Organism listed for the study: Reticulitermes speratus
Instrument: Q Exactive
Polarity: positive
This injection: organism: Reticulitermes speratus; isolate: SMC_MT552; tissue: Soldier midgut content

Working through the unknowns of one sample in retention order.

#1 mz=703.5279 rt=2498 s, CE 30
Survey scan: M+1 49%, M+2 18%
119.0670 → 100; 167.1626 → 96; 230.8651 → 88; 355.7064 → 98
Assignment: Composition C41H76KO6+; not identified further. Another ion of the same compound would help confirm this. Some main peaks are unassigned, so the spectrum may be mixed.

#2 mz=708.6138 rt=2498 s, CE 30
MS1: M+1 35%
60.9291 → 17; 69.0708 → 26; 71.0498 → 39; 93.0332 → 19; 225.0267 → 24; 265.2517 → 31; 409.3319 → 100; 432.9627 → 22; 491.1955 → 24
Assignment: Best ion formula, uncertain: C43H82NO6+. (p = 0.60).
Assigned peaks: m/z 69.0708 C5H9+ | m/z 71.0498 C4H7O+ | m/z 93.0332 C6H5O+ | m/z 409.3319 C25H45O4+

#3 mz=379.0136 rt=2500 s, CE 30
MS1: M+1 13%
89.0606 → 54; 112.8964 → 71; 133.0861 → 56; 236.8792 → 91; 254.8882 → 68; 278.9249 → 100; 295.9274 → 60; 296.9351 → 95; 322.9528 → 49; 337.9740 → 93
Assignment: Likely inorganic or metal-containing ion. (p = 0.80)

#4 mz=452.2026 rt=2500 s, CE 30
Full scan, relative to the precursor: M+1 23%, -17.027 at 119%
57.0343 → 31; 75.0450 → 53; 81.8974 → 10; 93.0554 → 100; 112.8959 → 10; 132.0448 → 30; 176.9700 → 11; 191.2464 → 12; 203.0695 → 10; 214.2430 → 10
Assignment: Likely formula C21H26N2O8 ([M+NH4]+, ion C21H30N3O8+). This scan alone may not settle the call. (p = 0.88).
Candidates for C21H26N2O8 [M+NH4]+, with the chance of each: O=C(Nc1ccc(Cc2ccc(NC(=O)OCC(O)CO)cc2)cc1)OCC(O)CO (in silico), p=17% | O=C(Nc1ccc(Cc2ccc(NC(=O)OC(CO)CO)cc2)cc1)OC(CO)CO, p=5% | something else, p=78%
Assigned peaks: m/z 57.0343 C3H5O+ | m/z 75.0450 C3H7O2+ | m/z 93.0554 C3H9O3+ | m/z 132.0448 C8H6NO+ | m/z 203.0695 C10H9N3O2+•

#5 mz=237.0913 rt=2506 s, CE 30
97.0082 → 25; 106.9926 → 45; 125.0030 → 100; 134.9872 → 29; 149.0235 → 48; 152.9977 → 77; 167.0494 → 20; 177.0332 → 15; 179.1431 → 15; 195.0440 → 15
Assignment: No confident match or formula. The spectrum may be mixed.

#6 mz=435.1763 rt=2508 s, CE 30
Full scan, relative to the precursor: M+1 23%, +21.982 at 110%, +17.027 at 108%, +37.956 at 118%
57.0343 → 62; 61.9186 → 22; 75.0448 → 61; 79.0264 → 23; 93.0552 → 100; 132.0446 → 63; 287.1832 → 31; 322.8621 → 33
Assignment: Best ion formula, uncertain: C21H27N2O8+. Another ion of the same compound would help confirm this. (p = 0.77).
Assigned peaks: m/z 57.0343 C3H5O+ | m/z 75.0448 C3H7O2+ | m/z 93.0552 C3H9O3+ | m/z 132.0446 C8H6NO+

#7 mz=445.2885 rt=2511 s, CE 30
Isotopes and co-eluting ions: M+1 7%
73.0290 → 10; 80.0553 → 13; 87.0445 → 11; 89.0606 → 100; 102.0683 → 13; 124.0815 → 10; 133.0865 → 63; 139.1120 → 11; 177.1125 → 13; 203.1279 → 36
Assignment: Unassigned.

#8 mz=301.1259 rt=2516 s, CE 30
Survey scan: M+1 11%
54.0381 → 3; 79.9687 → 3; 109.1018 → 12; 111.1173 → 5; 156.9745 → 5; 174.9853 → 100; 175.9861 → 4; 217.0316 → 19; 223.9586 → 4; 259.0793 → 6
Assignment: Tentative formulas, best first: C12H22NaO7+, score 0.70. Top candidate: [M+Na]+ of C12H22O7. If C12H22NaO7+: peaks explained: 259.0793 C9H16NaO7+, 217.0316 C6H10NaO7+, 174.9853 C3H4NaO7+, 156.9745 C3H2NaO6+, 111.1173 C8H15+, 109.1018 C8H13+.

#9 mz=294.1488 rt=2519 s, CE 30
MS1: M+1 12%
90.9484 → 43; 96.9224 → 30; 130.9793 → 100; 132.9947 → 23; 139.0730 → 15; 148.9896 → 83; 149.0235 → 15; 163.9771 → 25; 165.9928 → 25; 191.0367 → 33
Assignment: Probably not a sample metabolite as such: iron adduct ion, FeC12H30O4+. (p = 0.83)

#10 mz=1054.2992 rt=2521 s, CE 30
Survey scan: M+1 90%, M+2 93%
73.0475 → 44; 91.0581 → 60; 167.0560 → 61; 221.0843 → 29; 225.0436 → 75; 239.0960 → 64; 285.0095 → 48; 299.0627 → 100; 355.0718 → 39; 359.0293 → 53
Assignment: Likely siloxane background ion. (p = 0.95)

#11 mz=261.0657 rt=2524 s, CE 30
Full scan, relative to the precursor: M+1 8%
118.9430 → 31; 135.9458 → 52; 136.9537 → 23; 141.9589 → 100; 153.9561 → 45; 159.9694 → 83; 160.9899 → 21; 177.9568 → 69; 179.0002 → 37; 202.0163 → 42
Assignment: Probably not a sample metabolite as such: iron adduct ion, FeC9H19NO4+. (p = 0.83)

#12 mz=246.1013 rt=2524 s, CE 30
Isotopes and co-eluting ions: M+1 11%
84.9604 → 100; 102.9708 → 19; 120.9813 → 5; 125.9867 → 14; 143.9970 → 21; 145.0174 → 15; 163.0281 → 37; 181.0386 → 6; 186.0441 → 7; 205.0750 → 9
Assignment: Probably not a sample metabolite as such: calcium adduct ion, CaC9H20NO4+. (p = 0.85)

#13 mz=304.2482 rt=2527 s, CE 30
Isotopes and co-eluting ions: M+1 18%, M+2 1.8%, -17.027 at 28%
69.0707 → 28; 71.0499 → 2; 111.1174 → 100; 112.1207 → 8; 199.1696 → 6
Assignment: Likely 2,2,4-Trimethyl-1,3-pentadienol diisobutyrate, CC(C)C(=O)OCC(C)(C)C(OC(=O)C(C)C)C(C)C (C16H30O4, [M+NH4]+). (p = 0.87).
Candidates for C16H30O4 [M+NH4]+, with the chance of each: 2,2,4-Trimethyl-1,3-pentadienol diisobutyrate, CC(C)C(=O)OCC(C)(C)C(OC(=O)C(C)C)C(C)C, p=87% | (3-butanoyloxy-2,2,4-trimethylpentyl) butanoate, CCCC(=O)OCC(C)(C)C(OC(=O)CCC)C(C)C, p=4% | something else, p=9%
Assigned peaks: m/z 69.0707 C5H9+ | m/z 111.1174 C8H15+ (C8H19NO4 lost) | m/z 199.1696 C12H23O2+ (C4H11NO2 lost)

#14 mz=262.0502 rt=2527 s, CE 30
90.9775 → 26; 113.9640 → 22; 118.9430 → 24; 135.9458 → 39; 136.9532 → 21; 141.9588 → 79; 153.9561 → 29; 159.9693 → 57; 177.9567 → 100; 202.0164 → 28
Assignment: Likely inorganic or metal-containing ion. (p = 0.80)

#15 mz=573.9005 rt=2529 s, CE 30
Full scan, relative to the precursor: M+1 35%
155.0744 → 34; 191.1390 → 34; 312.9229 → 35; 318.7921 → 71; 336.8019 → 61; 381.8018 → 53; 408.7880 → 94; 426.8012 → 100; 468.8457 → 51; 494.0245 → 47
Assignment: Likely inorganic or metal-containing ion. (p = 0.80)
